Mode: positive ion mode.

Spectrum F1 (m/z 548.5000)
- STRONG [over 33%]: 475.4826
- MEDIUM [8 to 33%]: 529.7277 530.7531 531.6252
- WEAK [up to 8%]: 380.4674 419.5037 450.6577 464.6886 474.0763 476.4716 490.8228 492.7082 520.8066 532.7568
Ion formula probably C35H66NO3+. A better scan would help confirm this. Much of the strong signal is not assigned to this ion. Elutes at 62.8 min.

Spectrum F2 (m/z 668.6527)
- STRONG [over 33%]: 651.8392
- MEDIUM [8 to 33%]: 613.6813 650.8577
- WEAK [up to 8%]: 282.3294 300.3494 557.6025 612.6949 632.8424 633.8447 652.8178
Composition C42H86NO4+; not identified further. A better scan would help confirm this. Much of the strong signal is not assigned to this ion. Elutes at 63.0 min.

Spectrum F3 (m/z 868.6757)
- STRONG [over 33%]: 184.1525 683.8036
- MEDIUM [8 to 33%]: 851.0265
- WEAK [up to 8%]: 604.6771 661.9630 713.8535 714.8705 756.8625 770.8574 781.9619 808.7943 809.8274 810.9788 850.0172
Ion formula probably C50H95NO8P+. A better scan would help confirm this. Much of the strong signal is not assigned to this ion. Elutes at 62.7 min.

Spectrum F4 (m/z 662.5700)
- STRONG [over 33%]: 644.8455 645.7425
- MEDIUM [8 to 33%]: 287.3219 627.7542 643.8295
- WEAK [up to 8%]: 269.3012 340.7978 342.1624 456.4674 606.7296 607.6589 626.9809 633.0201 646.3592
Composition C41H76NO5+; not identified further. A better scan would help confirm this. Much of the strong signal is not assigned to this ion. Elutes at 62.7 min.

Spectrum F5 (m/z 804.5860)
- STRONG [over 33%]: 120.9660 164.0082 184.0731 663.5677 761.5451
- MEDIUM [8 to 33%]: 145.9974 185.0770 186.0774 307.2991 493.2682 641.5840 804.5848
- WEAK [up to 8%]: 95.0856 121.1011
Ion formula probably C45H84NNaO7P+. Likely class: Glycerophospholipids. Elutes at 62.8 min.
Peak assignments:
804.5848 C45H84NNaO7P+ (precursor)
761.5451 C43H79NaO7P+ (C2H5N lost)
663.5677 C43H76NaO3+
493.2682 C25H43NaO6P+
307.2991 C21H39O+
164.0082 C2H8NNaO4P+
145.9974 C2H6NNaO3P+
121.1011 C9H13+
95.0856 C7H11+

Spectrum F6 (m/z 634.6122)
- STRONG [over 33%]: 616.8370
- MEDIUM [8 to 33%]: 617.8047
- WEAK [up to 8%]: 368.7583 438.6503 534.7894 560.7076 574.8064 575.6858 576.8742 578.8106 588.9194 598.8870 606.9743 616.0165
Composition C41H80NO3+; not identified further. A better scan would help confirm this. Elutes at 63.4 min.

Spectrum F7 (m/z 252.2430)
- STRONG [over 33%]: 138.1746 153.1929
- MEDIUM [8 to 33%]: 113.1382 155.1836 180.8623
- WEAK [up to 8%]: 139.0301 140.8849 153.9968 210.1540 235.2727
Composition C15H30N3+; not identified further. A better scan would help confirm this. Much of the strong signal is not assigned to this ion. Elutes at 62.9 min.

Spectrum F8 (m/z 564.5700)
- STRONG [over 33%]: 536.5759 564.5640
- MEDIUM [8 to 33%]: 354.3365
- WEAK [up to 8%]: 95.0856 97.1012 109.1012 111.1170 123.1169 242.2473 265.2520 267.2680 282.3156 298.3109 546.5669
Losses from the precursor: CO to 536.5759. Candidate ion formulas, none certain: C37H74NO2+ (87% of fragment height). If C37H74NO2+: main product ions: 536.5759 C36H74NO+, 354.3365 C22H44NO2+, 298.3109 C19H40NO+, 282.3156 C19H40N+, 267.2680 C18H35O+, 265.2520 C18H33O+, 242.2473 C15H32NO+, 123.1169 C9H15+, 111.1170 C8H15+, 109.1012 C8H13+, 97.1012 C7H13+, 95.0856 C7H11+. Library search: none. Elutes at 62.9 min.

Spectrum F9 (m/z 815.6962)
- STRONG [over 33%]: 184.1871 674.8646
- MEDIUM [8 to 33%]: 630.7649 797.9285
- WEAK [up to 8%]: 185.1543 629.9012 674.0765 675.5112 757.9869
Ion formula probably C47H96N2O6P+. A better scan would help confirm this. Much of the strong signal is not assigned to this ion. Elutes at 63.3 min.

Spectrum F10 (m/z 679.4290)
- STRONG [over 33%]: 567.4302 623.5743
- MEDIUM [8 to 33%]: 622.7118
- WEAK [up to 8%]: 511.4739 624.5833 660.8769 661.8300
Ion formula probably C36H65NaO8P+. Much of the strong signal is not assigned to this ion. Elutes at 63.3 min.

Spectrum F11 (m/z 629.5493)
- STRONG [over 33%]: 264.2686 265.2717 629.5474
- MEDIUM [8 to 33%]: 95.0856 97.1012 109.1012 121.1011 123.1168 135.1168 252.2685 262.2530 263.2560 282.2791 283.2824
Likely inorganic or metal-containing ion. A better scan would help confirm this. Elutes at 62.7 min.

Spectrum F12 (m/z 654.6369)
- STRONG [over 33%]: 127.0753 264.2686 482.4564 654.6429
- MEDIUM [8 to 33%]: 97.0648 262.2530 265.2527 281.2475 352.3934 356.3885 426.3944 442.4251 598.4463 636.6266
A weak lead: Cer 41:0;O3, C41H83NO4, [M+H]+. Elutes at 63.1 min.
Peak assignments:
654.6429 C41H84NO4+ (precursor)
636.6266 C41H82NO3+ (H2O lost)
482.4564 C30H60NO3+
442.4251 C27H56NO3+
426.3944 C26H52NO3+
356.3885 C23H50NO+
352.3934 C24H50N+
281.2475 C18H33O2+
265.2527 C18H33O+
264.2686 C18H34N+
262.2530 C18H32N+
127.0753 C7H11O2+
97.0648 C6H9O+

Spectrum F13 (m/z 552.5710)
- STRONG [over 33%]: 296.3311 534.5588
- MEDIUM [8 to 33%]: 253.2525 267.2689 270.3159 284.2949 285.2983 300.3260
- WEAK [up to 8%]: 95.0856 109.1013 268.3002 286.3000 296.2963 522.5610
C36H74NO2+; most likely C36H73NO2 as [M+H]+. No structure assigned. Elutes at 62.6 min.
Chance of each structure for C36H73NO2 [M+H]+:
N-(1-hydroxyoctadecan-2-yl)octadecanamide, CCCCCCCCCCCCCCCCCC(=O)NC(CO)CCCCCCCCCCCCCCCC: 0.08
CCCCCCCCCCCCCCCCCCNC(CO)C(=O)CCCCCCCCCCCCCCC (in silico): 0.06
none of these: 0.86
Peak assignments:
534.5588 C36H72NO+ (H2O lost)
522.5610 C35H72NO+ (CH2O lost)
300.3260 C19H42NO+
296.3311 C20H42N+
296.2963 C19H38NO+
284.2949 C18H38NO+
270.3159 C18H40N+
268.3002 C18H38N+
267.2689 C18H35O+
253.2525 C17H33O+
109.1013 C8H13+
95.0856 C7H11+

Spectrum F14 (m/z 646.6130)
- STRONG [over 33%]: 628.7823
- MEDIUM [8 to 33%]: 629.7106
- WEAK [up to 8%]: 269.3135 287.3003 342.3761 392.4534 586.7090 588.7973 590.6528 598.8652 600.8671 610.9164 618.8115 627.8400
Ion formula probably C42H80NO3+. A better scan would help confirm this. Much of the strong signal is not assigned to this ion. Elutes at 62.7 min.

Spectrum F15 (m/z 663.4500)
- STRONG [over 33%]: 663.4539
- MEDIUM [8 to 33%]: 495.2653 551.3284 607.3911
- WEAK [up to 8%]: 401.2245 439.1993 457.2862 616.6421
[M+H]+ of C42H63O4P; probably Tris(2,4-di-tert-butylphenyl)phosphate, CC(C)(C)c1ccc(OP(=O)(Oc2ccc(C(C)(C)C)cc2C(C)(C)C)Oc2ccc(C(C)(C)C)cc2C(C)(C)C)c(C(C)(C)C)c1 or a near isomer. Elutes at 62.6 min.
Chance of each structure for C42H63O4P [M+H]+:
Tris(2,4-di-tert-butylphenyl)phosphate, CC(C)(C)c1ccc(OP(=O)(Oc2ccc(C(C)(C)C)cc2C(C)(C)C)Oc2ccc(C(C)(C)C)cc2C(C)(C)C)c(C(C)(C)C)c1: 0.38
none of these: 0.62
Peak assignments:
663.4539 C42H64O4P+ (precursor)
607.3911 C38H56O4P+ (C4H8 lost)
551.3284 C34H48O4P+
495.2653 C30H40O4P+
457.2862 C28H42O3P+
401.2245 C24H34O3P+

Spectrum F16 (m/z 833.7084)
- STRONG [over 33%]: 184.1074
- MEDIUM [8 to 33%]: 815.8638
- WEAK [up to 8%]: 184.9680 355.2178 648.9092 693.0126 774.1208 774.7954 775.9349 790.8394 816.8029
Composition C47H98N2O7P+; not identified further. A better scan would help confirm this. Much of the strong signal is not assigned to this ion. Elutes at 62.6 min.

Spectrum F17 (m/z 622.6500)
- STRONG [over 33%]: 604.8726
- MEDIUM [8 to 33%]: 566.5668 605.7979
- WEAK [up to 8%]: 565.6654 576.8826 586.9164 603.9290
Likely inorganic or metal-containing ion. A better scan would help confirm this. Elutes at 62.6 min.

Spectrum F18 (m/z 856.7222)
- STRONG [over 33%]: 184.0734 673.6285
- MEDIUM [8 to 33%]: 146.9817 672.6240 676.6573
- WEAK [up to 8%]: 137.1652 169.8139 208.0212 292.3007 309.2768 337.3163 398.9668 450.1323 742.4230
Ion formula probably C49H99N3O6P+. Another ion of the same compound would help confirm this. Elutes at 62.8 min.
Peak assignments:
676.6573 C44H86NO3+
292.3007 C20H38N+
184.0734 C5H15NO4P+

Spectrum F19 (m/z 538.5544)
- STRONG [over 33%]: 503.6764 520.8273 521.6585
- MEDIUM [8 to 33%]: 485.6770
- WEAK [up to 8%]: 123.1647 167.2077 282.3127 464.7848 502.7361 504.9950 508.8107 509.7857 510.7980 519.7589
Composition C35H72NO2+; not identified further. A better scan would help confirm this. Much of the strong signal is not assigned to this ion. Elutes at 62.5 min.

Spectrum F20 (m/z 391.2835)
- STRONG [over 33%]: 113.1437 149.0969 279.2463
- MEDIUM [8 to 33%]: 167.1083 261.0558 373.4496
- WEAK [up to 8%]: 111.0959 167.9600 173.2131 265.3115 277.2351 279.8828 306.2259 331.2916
Ion formula probably C24H39O4+. Much of the strong signal is not assigned to this ion. Elutes at 63.2 min.

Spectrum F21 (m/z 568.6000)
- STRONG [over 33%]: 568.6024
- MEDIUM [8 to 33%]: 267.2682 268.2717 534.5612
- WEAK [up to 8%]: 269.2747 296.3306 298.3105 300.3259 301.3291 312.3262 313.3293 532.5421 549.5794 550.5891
Likely inorganic or metal-containing ion. A better scan would help confirm this. Elutes at 63.3 min.

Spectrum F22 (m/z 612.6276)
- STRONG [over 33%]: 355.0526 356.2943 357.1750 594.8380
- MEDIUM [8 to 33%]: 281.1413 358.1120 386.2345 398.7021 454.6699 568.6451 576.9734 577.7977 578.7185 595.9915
Ion formula probably C39H82NO3+. A better scan would help confirm this. Much of the strong signal is not assigned to this ion. Elutes at 62.5 min.

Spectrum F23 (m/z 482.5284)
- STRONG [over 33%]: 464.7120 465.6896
Likely inorganic or metal-containing ion. A better scan would help confirm this. Elutes at 63.3 min.

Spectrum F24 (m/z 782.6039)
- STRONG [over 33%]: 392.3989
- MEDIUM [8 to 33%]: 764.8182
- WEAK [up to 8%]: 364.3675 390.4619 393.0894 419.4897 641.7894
A weak lead: PE 40:2, C45H86NO8P, [M+H-H2O]+. Elutes at 62.7 min.

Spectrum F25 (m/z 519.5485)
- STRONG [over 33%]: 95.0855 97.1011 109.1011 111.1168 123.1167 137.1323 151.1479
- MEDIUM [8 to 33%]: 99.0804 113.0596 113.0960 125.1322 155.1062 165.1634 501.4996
Candidate ion formulas, none certain: C36H71O+ (89% of fragment height). The first would be C36H70O as [M+H]+. If C36H71O+: fragment formulas: 165.1634 C12H21+, 151.1479 C11H19+, 137.1323 C10H17+, 125.1322 C9H17+, 123.1167 C9H15+, 113.0960 C7H13O+, 111.1168 C8H15+, 109.1011 C8H13+, 99.0804 C6H11O+, 97.1011 C7H13+, 95.0855 C7H11+. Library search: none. Elutes at 62.9 min.

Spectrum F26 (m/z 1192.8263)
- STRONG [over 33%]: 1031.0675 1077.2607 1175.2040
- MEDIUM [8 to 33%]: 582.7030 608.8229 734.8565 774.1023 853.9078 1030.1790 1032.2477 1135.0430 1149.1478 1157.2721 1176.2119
Ion formula probably C60H110N11O13+. Elutes at 62.6 min.

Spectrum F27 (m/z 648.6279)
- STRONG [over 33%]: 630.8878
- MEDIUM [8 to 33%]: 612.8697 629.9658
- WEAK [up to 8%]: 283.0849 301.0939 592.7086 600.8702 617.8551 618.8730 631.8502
Composition C42H82NO3+; not identified further. A better scan would help confirm this. Elutes at 63.2 min.

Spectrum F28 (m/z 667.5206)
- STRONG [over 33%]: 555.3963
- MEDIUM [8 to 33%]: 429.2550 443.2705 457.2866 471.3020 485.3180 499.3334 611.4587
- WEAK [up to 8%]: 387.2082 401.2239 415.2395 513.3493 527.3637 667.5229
Ion formula probably C43H72O3P+. Elutes at 62.7 min.
Peak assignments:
667.5229 C43H72O3P+ (precursor)
611.4587 C39H64O3P+ (C4H8 lost)
555.3963 C35H56O3P+
499.3334 C31H48O3P+
485.3180 C30H46O3P+
471.3020 C29H44O3P+
457.2866 C28H42O3P+
443.2705 C27H40O3P+
429.2550 C26H38O3P+
415.2395 C25H36O3P+
401.2239 C24H34O3P+

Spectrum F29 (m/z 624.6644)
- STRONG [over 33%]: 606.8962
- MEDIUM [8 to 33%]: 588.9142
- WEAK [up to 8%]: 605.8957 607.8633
Ion formula probably C41H86NO2+. Elutes at 63.2 min.

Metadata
Organism: Homo sapiens
MS platform: LTQ Orbitrap Velos
Preparation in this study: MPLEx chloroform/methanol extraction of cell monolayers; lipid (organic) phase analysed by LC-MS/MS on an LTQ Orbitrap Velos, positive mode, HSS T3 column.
Treatment: mock infection
Time: 24 h
Material: primary human airway epithelial cells
Method: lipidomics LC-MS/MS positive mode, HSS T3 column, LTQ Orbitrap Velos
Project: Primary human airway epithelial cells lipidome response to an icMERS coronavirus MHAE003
